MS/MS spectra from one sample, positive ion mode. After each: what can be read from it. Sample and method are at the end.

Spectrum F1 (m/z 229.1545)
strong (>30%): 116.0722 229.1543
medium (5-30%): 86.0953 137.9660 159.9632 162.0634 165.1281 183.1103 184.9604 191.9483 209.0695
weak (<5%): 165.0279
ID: C11H21N2O3+; most likely C11H20N2O3 as [M+H]+. No structure assigned. A better scan would help confirm this. Confidence 0.91. Eluted at 1.5 min.
Candidates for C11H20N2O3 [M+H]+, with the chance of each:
- 17% H-Ile-Pro-OH, CCC(C)C(N)C(=O)N1CCCC1C(=O)O
- 9% Leucylproline, CC(C)CC(N)C(=O)N1CCCC1C(=O)O
- 74% not listed
Fragment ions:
- 86.0953 C5H12N+
- 116.0722 C5H10NO2+
- 229.1543 precursor

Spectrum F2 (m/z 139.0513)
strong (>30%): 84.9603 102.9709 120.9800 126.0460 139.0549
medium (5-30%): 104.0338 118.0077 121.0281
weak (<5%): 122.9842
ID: Reads as inorganic or metal-containing ion. Confidence 0.80. Eluted at 1.5 min.

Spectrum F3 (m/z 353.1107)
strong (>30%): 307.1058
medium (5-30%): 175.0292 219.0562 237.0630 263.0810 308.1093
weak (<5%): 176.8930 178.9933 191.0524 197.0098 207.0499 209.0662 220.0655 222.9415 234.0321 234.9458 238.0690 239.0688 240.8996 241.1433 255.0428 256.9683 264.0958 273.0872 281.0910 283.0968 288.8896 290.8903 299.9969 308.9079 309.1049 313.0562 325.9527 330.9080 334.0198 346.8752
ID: Ion formula probably C19H17N2O5+. A better scan would help confirm this. Confidence 0.65. Eluted at 1.5 min.
Fragment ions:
- 263.0810 C16H11N2O2+
- 307.1058 C18H15N2O3+

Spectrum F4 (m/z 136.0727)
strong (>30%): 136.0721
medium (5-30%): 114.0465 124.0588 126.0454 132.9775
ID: Ion formula probably C6H11NNaO+. Another ion of the same compound would help confirm this. Eluted at 1.5 min.

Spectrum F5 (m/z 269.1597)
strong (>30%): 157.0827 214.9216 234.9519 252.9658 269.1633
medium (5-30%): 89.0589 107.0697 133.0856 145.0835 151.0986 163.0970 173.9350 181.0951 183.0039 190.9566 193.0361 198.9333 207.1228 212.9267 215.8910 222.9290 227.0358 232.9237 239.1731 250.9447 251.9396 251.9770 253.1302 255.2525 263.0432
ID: Low-mass fragments fit 107.0697 C4H11O3+, 89.0589 C4H9O2+. No confident formula. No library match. Eluted at 1.5 min.

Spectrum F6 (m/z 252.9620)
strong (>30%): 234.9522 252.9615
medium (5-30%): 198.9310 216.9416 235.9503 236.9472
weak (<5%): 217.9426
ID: Reads as inorganic or metal-containing ion. Confidence 0.80. Eluted at 1.5 min.

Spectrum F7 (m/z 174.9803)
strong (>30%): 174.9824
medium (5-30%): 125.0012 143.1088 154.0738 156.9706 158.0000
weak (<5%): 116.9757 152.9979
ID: Reads as inorganic or metal-containing ion. A better scan would help confirm this. Confidence 0.68. Eluted at 1.6 min.

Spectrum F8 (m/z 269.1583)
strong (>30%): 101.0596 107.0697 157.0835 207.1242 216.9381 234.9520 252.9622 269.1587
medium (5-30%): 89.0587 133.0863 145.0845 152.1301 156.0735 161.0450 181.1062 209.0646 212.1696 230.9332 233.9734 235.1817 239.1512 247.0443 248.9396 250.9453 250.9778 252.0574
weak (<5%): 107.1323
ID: Ion formula probably C11H25O7+. A better scan would help confirm this. Much of the strong signal is not assigned to this ion. Eluted at 1.6 min.

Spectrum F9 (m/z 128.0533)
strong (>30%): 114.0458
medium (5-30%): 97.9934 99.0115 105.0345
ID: Ion formula probably C6H10NS+. Much of the strong signal is not assigned to this ion. Eluted at 1.6 min.

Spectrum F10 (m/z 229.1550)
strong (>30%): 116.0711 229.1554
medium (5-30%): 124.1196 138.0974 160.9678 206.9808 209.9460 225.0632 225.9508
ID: Ion formula probably C11H21N2O3+. A better scan would help confirm this. Eluted at 1.6 min.

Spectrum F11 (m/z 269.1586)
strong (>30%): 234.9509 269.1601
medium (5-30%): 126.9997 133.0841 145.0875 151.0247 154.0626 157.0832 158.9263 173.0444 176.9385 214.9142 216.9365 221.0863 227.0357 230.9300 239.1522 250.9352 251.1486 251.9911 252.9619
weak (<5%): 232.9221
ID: Ion formula probably C11H25O7+. A better scan would help confirm this. Much of the strong signal is not assigned to this ion. Eluted at 1.6 min.

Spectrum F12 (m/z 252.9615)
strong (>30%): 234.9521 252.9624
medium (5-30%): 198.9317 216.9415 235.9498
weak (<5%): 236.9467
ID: Reads as inorganic or metal-containing ion. Confidence 0.80. Eluted at 1.6 min.

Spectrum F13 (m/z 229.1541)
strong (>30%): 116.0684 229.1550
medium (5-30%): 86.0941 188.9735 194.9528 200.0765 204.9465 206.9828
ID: Composition C11H21N2O3+; not identified further. A better scan would help confirm this. Eluted at 1.6 min.

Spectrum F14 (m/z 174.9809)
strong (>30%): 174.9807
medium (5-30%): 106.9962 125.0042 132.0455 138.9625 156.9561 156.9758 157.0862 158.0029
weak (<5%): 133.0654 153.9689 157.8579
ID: Reads as inorganic or metal-containing ion. A better scan would help confirm this. Confidence 0.69. Eluted at 1.6 min.

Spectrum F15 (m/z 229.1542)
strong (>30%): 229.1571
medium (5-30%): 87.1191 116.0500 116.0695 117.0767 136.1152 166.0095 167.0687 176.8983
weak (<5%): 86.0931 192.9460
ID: C11H21N2O3+; most likely C11H20N2O3 as [M+H]+. No structure assigned. Eluted at 1.6 min.

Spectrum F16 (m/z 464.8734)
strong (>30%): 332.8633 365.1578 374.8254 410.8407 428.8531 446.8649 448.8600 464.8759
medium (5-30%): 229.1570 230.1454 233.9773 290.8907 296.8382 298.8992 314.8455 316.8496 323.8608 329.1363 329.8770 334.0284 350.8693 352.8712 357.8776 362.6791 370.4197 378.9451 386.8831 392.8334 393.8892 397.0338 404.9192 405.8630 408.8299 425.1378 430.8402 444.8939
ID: Losses from the precursor: H2O to 446.8649, 2 H2O to 428.8531, 3 H2O to 410.8407. No confident formula. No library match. Eluted at 1.6 min.

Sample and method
Organism: Homo sapiens
MS platform: maXis
Material: facial skin swab
Method: C18 reverse phase, ESI positive, maXis
Clinical group: healthy
Extract: ethanol-water 1:1
Project: Shiseido skin samples
